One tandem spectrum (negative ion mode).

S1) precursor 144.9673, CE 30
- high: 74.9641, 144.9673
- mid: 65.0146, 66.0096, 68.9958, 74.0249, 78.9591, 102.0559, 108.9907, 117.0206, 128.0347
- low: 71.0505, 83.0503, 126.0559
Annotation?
Ion formula C3HClF3O-; adduct and structure open. This scan alone may not settle the call. The spectrum may be mixed. Elutes at 338 s.

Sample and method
Instrument: Thermo Orbitrap Exploris 120
Study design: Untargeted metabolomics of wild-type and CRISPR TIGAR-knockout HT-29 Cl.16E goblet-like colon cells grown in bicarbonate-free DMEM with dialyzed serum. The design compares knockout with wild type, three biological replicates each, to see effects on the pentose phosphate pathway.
Run type: pooled QC
Run details: material: Tumor cells; chromatography: HILIC; ACQUITY UPLC BEH Amide (150 x 2.1 mm, 1.7 μm)
Data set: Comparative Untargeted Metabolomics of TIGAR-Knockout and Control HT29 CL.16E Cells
